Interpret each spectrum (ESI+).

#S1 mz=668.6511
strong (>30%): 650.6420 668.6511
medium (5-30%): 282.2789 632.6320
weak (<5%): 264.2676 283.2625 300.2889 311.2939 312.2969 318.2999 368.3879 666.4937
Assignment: Tentatively the lipid Cer 42:0;O3 (C42H85NO4, [M+H]+). Estimated probability 0.66. Eluted at 8.2 min.
Peak assignments: 264.2676 C18H34N+ | 282.2789 C18H36NO+ | 283.2625 C18H35O2+ | 300.2889 C18H38NO2+ | 311.2939 C20H39O2+ | 318.2999 C18H40NO3+ | 632.6320 C42H82NO2+ (2 H2O lost) | 650.6420 C42H84NO3+ (H2O lost) | 668.6511 C42H86NO4+ (precursor)

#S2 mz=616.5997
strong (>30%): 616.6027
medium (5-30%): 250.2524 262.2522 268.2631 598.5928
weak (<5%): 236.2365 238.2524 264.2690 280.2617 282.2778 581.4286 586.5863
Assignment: Tentatively the lipid Cer 41:2;O2 (C41H79NO3, [M+H-H2O]+). Estimated probability 0.66. Eluted at 8.3 min.
Peak assignments: 236.2365 C16H30N+ | 238.2524 C16H32N+ | 250.2524 C17H32N+ | 262.2522 C18H32N+ | 264.2690 C18H34N+ | 268.2631 C17H34NO+ | 280.2617 C18H34NO+ | 598.5928 C41H76NO+ (H2O lost) | 616.6027 C41H78NO2+ (precursor)

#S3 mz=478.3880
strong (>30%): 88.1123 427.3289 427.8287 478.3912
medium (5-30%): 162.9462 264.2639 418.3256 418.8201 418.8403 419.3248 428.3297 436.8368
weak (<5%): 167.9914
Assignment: Tentative composition C29H52NO4+. A better scan would help confirm this. Eluted at 8.3 min.

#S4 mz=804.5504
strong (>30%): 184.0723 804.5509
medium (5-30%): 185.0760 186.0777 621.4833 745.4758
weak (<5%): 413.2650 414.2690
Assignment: Likely the lipid PC 38:7 (C46H78NO8P, [M+H]+). A better scan would help confirm this. Estimated probability 0.83. Eluted at 8.3 min.
Peak assignments: 184.0723 C5H15NO4P+ | 745.4758 C43H70O8P+ (C3H9N lost) | 804.5509 C46H79NO8P+ (precursor)

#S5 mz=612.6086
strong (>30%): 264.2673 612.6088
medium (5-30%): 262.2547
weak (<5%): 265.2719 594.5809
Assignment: Candidate ion formulas, none certain: C42H78NO+ (score 0.66, explains 53%). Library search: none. Eluted at 8.5 min.

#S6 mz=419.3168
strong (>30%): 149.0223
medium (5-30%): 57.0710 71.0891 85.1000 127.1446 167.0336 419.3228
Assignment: [M+H]+ of C26H42O4; probably Diisononyl phthalate, CC(C)CCCCCCOC(=O)c1ccccc1C(=O)OCCCCCCC(C)C or a near isomer. Likely class: Benzene and substituted derivatives. Estimated probability 0.74. Eluted at 8.6 min.
Possible structures for C26H42O4 [M+H]+ (probability): 0.74 Diisononyl phthalate, CC(C)CCCCCCOC(=O)c1ccccc1C(=O)OCCCCCCC(C)C | 0.08 Bis(3,5,5-trimethylhexyl) phthalate, CC(CCOC(=O)c1ccccc1C(=O)OCCC(C)CC(C)(C)C)CC(C)(C)C | 0.18 none of these
Peak assignments: 149.0223 C8H5O3+ | 167.0336 C8H7O4+

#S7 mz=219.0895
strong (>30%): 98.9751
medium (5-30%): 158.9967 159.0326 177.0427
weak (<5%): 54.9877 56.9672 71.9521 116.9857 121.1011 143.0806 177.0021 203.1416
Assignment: Reads as metal adduct ion. Estimated probability 0.71. Eluted at 8.7 min.

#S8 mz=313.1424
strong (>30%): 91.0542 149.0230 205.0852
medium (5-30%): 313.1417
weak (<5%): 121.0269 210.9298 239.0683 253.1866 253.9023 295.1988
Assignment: [M+H]+ of C19H20O4; probably Benzyl butyl phthalate, CCCCOC(=O)c1ccccc1C(=O)OCc1ccccc1 or a near isomer. Likely class: Benzene and substituted derivatives. Estimated probability 0.81. Eluted at 8.7 min.
Possible structures for C19H20O4 [M+H]+ (probability): 0.45 Benzyl butyl phthalate, CCCCOC(=O)c1ccccc1C(=O)OCc1ccccc1 | 0.55 none of these
Peak assignments: 91.0542 C7H7+ | 149.0230 C8H5O3+ (C11H16O lost) | 205.0852 C12H13O3+ (C7H8O lost) | 313.1417 C19H21O4+ (precursor)

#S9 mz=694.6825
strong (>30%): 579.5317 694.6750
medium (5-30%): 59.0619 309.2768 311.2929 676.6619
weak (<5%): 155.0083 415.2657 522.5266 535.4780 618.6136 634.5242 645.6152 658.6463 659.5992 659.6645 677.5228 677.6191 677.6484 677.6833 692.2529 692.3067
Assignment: Reads as inorganic or metal-containing ion. A better scan would help confirm this. Estimated probability 0.78. Eluted at 8.8 min.

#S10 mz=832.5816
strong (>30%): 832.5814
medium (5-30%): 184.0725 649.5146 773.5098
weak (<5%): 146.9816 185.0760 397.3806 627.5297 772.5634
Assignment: Likely formula C46H84NO8P ([M+Na]+, ion C46H84NNaO8P+). Likely class: Glycerophospholipids. Estimated probability 0.79. Eluted at 8.8 min.
Peak assignments: 146.9816 C2H5NaO4P+ | 773.5098 C43H75NaO8P+ (C3H9N lost) | 832.5814 C46H84NNaO8P+ (precursor)

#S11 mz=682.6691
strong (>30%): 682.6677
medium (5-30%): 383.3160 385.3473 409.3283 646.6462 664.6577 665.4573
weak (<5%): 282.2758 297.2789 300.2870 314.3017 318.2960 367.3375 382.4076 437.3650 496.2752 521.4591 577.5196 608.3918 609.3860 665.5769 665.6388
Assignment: Likely formula C43H87NO4 ([M+H]+, ion C43H88NO4+). Eluted at 8.9 min.

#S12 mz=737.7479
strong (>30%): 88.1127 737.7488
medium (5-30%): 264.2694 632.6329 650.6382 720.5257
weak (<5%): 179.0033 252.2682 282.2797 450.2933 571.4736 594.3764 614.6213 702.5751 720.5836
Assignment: Small ions: 88.1127 C5H14N+. Candidate ion formulas, none certain: C47H97N2O3+ (score 0.25, explains 38%). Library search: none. Eluted at 8.9 min.

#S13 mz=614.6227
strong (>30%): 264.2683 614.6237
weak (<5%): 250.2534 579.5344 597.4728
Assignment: Tentative composition C42H80NO+. A better scan would help confirm this. Estimated probability 0.69. Eluted at 9.0 min.
Peak assignments: 264.2683 C18H34N+ | 614.6237 C42H80NO+ (precursor)

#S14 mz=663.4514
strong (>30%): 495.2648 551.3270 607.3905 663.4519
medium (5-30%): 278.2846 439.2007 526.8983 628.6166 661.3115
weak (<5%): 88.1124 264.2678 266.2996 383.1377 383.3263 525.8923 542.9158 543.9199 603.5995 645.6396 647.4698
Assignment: [M+H]+ of C42H63O4P; best candidate, uncertain: Tris(2,4-di-tert-butylphenyl)phosphate, CC(C)(C)c1ccc(OP(=O)(Oc2ccc(C(C)(C)C)cc2C(C)(C)C)Oc2ccc(C(C)(C)C)cc2C(C)(C)C)c(C(C)(C)C)c1. Likely class: Organic phosphoric acids and derivatives. A better scan would help confirm this. Estimated probability 0.59. Eluted at 9.0 min.
Possible structures for C42H63O4P [M+H]+ (probability): 0.59 Tris(2,4-di-tert-butylphenyl)phosphate, CC(C)(C)c1ccc(OP(=O)(Oc2ccc(C(C)(C)C)cc2C(C)(C)C)Oc2ccc(C(C)(C)C)cc2C(C)(C)C)c(C(C)(C)C)c1 | 0.41 none of these
Peak assignments: 383.1377 C22H24O4P+ | 439.2007 C26H32O4P+ | 495.2648 C30H40O4P+ (C12H24 lost) | 551.3270 C34H48O4P+ (C8H16 lost) | 607.3905 C38H56O4P+ (C4H8 lost) | 663.4519 C42H64O4P+ (precursor)

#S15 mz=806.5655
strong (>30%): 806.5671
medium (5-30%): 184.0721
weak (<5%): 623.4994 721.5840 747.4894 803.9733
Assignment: Tentative composition C44H82NNaO8P+. A better scan would help confirm this. Estimated probability 0.71. Eluted at 9.0 min.
Peak assignments: 747.4894 C41H73NaO8P+ (C3H9N lost) | 806.5671 C44H82NNaO8P+ (precursor)

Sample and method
Organism: Homo sapiens
Study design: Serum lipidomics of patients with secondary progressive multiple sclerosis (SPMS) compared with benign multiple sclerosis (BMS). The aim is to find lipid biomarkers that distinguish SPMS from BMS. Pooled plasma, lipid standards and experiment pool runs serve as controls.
Preparation in this study: Serum lipid extraction.
Sample: material: serum; method: LC-QTOF positive mode; clinical group: secondary progressive multiple sclerosis
Dataset: Metabolomics Workbench ST000688 - GNPS - Biomarkers for different types of Multiple Scelerosis (MS) (BMS vs SPMS lipidomics)
